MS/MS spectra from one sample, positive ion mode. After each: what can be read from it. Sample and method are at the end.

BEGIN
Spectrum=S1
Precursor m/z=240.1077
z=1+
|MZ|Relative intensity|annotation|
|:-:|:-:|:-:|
|59.0492|337|C3H7O+ (loss of C5H11NO6)|
|81.0334|87|C5H5O+ (loss of C3H13NO6)|
|85.0285|75|C4H5O2+ (loss of C4H13NO5)|
|103.0749|83|C5H11O2+ (loss of C3H7NO5)|
|105.0334|999|C7H5O+ (loss of CH13NO6)|
|106.0368|80||
|113.9635|244||
|127.0389|132|C6H7O3+ (loss of C2H11NO4)|
|149.0238|77||
|158.0124|110||
|158.9748|75||
|163.0749|717||
|164.0790|135||
|200.2004|137||
END
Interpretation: C8H18NO7+; most likely C8H14O7 as [M+NH4]+. No structure assigned. A better scan would help confirm this. Confidence 0.93. Retention time: 100 s.

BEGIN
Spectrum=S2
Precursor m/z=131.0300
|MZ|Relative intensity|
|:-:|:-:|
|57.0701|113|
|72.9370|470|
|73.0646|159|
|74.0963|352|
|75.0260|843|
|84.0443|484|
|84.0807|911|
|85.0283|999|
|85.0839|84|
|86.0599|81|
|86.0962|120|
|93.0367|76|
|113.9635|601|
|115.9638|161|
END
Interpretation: Not annotated. Retention time: 100 s.

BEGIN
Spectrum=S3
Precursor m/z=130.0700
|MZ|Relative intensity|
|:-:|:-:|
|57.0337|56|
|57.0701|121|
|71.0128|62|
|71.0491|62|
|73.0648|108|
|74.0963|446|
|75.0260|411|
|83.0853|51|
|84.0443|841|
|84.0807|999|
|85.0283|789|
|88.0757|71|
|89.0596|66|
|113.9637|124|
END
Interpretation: Fragments with one fitting formula: 84.0807 C5H10N+, 83.0853 C6H11+, 57.0701 C4H9+. Retention time: 100 s.

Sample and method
The study covers: Bacteria, Fungi
Acquired on: Q Exactive Plus
Preparation in this study: Wood shavings (20 mg) extracted in 50/50 methanol/water overnight; swabs extracted in ethanol; dried and reconstituted in 5% acetonitrile/water with 0.1% formic acid; reverse phase LC-MS/MS on Q Exactive Plus.
Study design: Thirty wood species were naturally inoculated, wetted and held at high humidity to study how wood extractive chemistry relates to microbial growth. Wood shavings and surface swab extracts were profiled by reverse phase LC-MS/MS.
Sample: material: wood shavings extract; extract: 50% methanol soak; method: reverse phase LC-MS/MS, Q Exactive Plus
Data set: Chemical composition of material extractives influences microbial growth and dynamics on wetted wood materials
Keywords: metabolomics, built environment, wood
